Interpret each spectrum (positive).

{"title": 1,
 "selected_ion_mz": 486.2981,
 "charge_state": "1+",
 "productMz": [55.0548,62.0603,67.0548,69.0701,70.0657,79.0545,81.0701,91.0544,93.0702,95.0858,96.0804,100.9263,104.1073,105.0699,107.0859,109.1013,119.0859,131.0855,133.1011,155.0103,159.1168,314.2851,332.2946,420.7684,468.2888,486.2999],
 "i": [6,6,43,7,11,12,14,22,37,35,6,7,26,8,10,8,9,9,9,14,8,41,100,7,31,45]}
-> Tentatively the lipid LPE O-20:5 (C25H44NO6P, [M+H]+). Confidence 0.67. Retention 6.1 min.
Peak assignments: 55.0548: C4H7+; 62.0603: C2H8NO+; 67.0548: C5H7+; 69.0701: C5H9+; 70.0657: C4H8N+; 79.0545: C6H7+; 81.0701: C6H9+; 91.0544: C7H7+; 93.0702: C7H9+; 95.0858: C7H11+; 96.0804: C6H10N+; 104.1073: C5H14NO+; 105.0699: C8H9+; 107.0859: C8H11+; 109.1013: C8H13+; 119.0859: C9H11+; 131.0855: C10H11+; 133.1011: C10H13+; 155.0103: C3H8O5P+; 159.1168: C12H15+; 314.2851: C22H36N+; 332.2946: C22H38NO+; 468.2888: C25H43NO5P+ loss of H2O; 486.2999: precursor

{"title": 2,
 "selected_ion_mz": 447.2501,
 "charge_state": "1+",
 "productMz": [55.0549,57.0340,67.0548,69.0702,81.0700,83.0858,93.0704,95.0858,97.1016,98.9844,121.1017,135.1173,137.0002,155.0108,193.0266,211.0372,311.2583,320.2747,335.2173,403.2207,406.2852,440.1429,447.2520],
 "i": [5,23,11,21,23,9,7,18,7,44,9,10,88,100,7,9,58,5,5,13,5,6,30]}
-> Ion formula probably C22H40O7P+. This scan alone may not settle the call. Confidence 0.76. Retention 6.1 min.
Peak assignments: 55.0549: C4H7+; 57.0340: C3H5O+; 67.0548: C5H7+; 69.0702: C5H9+; 81.0700: C6H9+; 83.0858: C6H11+; 93.0704: C7H9+; 95.0858: C7H11+; 97.1016: C7H13+; 98.9844: H4O4P+; 121.1017: C9H13+; 135.1173: C10H15+; 137.0002: C3H6O4P+; 155.0108: C3H8O5P+; 193.0266: C6H10O5P+; 211.0372: C6H12O6P+; 311.2583: C19H35O3+; 447.2520: precursor

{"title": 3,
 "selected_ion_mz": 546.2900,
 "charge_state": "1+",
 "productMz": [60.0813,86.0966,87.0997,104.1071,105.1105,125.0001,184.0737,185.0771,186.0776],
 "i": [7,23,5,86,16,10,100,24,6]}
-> Low-mass fragments fit 104.1071 C5H14NO+, 86.0966 C5H12N+, 60.0813 C3H10N+. Commonly read as 104.1071 (choline), though other structures fit. No formula scored well. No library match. Retention 6.1 min.

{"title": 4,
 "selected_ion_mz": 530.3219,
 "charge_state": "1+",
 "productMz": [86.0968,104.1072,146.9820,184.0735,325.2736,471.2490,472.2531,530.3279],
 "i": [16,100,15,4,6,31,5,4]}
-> Tentatively the lipid LPC 17:1 (C25H50NO7P, [M+Na]+). Confidence 0.66. Retention 6.1 min.
Peak assignments: 86.0968: C5H12N+; 104.1072: C5H14NO+; 146.9820: C2H5NaO4P+; 325.2736: C20H37O3+; 471.2490: C22H41NaO7P+ loss of C3H9N; 530.3279: precursor

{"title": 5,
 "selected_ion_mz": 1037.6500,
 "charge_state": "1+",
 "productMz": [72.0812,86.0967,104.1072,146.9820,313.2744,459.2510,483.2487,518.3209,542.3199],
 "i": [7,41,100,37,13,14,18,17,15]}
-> Low-mass fragments fit 104.1072 C5H14NO+, 86.0967 C5H12N+, 72.0812 C4H10N+. Commonly read as 104.1072 (choline), 86.0967 (leucine or isoleucine immonium), though other structures fit. No formula scored well. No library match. Retention 6.1 min.

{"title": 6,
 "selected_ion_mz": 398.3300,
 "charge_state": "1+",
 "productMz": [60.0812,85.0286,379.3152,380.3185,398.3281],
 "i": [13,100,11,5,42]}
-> Low-mass fragments fit 85.0286 C4H5O2+, 60.0812 C3H10N+. Commonly read as 85.0286 (the acylcarnitine marker), though other structures fit. No formula scored well. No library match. Retention 6.1 min.

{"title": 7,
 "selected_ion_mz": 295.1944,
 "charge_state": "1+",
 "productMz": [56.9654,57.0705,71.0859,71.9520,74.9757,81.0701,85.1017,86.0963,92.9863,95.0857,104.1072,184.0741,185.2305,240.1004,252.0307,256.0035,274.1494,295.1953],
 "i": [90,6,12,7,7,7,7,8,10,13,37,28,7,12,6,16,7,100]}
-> Low-mass fragments fit 95.0857 C7H11+, 86.0963 C5H12N+, 85.1017 C6H13+, 81.0701 C6H9+, 71.0859 C5H11+, 57.0705 C4H9+. No formula scored well. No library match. Retention 6.1 min.

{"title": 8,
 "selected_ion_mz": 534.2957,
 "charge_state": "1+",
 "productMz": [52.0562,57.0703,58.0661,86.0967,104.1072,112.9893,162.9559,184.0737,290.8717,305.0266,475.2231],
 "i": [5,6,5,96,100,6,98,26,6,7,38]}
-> Probably LPC 16:0 or its isomer PC O-16:0, C24H50NO7P, as [M+K]+. Confidence 0.76. Retention 6.1 min.
Peak assignments: 57.0703: C4H9+; 58.0661: C3H8N+; 86.0967: C5H12N+; 104.1072: C5H14NO+; 162.9559: C2H5KO4P+; 475.2231: C21H41KO7P+ loss of C3H9N

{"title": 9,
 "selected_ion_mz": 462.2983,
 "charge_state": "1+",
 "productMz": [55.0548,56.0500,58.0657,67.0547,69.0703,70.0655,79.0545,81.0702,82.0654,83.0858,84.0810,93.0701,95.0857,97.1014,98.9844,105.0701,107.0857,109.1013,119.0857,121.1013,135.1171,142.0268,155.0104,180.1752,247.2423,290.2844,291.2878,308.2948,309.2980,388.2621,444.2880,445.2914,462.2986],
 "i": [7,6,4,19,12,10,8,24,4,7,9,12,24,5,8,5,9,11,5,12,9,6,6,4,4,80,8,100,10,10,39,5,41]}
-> Probably LPE O-18:3, C23H44NO6P, as [M+H]+. Confidence 0.85. Retention 6.1 min.
Peak assignments: 55.0548: C4H7+; 56.0500: C3H6N+; 58.0657: C3H8N+; 67.0547: C5H7+; 69.0703: C5H9+; 70.0655: C4H8N+; 79.0545: C6H7+; 81.0702: C6H9+; 82.0654: C5H8N+; 83.0858: C6H11+; 84.0810: C5H10N+; 93.0701: C7H9+; 95.0857: C7H11+; 97.1014: C7H13+; 98.9844: H4O4P+; 105.0701: C8H9+; 107.0857: C8H11+; 109.1013: C8H13+; 119.0857: C9H11+; 121.1013: C9H13+; 135.1171: C10H15+; 142.0268: C2H9NO4P+; 155.0104: C3H8O5P+; 180.1752: C12H22N+; 247.2423: C18H31+; 290.2844: C20H36N+; 308.2948: C20H38NO+; 388.2621: C20H39NO4P+ loss of C3H6O2; 444.2880: C23H43NO5P+ loss of H2O; 462.2986: precursor

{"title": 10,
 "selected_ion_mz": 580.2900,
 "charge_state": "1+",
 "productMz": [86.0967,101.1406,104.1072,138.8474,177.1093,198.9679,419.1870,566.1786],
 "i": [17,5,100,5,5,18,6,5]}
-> Low-mass fragments fit 104.1072 C5H14NO+, 86.0967 C5H12N+. Commonly read as 104.1072 (choline), 86.0967 (leucine or isoleucine immonium), though other structures fit. No formula scored well. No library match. Retention 6.1 min.

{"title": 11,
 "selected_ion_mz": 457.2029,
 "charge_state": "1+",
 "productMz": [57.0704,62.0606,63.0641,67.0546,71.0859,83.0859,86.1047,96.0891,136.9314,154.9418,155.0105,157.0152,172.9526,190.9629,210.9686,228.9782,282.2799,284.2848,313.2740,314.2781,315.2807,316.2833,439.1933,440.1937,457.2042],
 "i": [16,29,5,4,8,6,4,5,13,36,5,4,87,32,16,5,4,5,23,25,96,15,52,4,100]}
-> Neutral losses: H2O to 439.1933. Low-mass fragments fit 83.0859 C6H11+, 71.0859 C5H11+, 62.0606 C2H8NO+, 57.0704 C4H9+. No formula scored well. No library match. Retention 6.1 min.

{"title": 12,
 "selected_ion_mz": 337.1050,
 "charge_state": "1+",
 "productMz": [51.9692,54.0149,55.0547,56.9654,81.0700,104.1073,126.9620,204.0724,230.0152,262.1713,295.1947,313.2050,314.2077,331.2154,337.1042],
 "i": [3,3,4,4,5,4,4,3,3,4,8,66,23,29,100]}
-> Ion formula probably C18H18NaO5+. This scan alone may not settle the call. Much of the strong signal is not assigned to this ion. Retention 6.1 min.

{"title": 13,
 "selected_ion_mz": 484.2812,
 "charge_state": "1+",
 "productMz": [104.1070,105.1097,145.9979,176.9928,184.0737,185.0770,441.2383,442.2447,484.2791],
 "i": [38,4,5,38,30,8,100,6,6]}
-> Tentatively the lipid LPE O-18:3 (C23H44NO6P, [M+Na]+). Confidence 0.63. Retention 6.2 min.
Peak assignments: 104.1070: C5H14NO+; 145.9979: C2H6NNaO3P+; 176.9928: C3H7NaO5P+; 441.2383: C21H39NaO6P+ loss of C2H5N; 484.2791: precursor

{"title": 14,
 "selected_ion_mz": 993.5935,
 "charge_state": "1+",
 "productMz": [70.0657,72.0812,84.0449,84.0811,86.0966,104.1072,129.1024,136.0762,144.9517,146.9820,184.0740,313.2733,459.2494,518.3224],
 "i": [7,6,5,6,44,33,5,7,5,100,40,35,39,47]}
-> Low-mass fragments fit 136.0762 C8H10NO+, 129.1024 C6H13N2O+, 104.1072 C5H14NO+, 86.0966 C5H12N+, 84.0811 C5H10N+, 84.0449 C4H6NO+, 72.0812 C4H10N+, 70.0657 C4H8N+. Commonly read as 104.1072 (choline), though other structures fit. No formula scored well. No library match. Retention 6.2 min.

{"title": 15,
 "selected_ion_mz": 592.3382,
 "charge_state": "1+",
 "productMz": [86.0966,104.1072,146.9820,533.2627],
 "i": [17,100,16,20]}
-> Probably LPC 22:5, C30H52NO7P, as [M+Na]+. Confidence 0.88. Retention 6.2 min.
Peak assignments: 86.0966: C5H12N+; 104.1072: C5H14NO+; 146.9820: C2H5NaO4P+

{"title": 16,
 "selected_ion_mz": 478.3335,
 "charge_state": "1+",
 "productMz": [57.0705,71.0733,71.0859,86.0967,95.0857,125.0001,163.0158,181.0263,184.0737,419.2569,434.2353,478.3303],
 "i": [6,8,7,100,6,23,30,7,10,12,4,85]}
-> Low-mass fragments fit 95.0857 C7H11+, 86.0967 C5H12N+, 71.0859 C5H11+, 57.0705 C4H9+. No formula scored well. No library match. Retention 6.2 min.

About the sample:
Organism: Mus musculus
MS platform: Q Exactive
Run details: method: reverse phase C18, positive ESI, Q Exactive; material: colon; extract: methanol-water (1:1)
Dataset: ABX 3D Mouse Plates 1-16
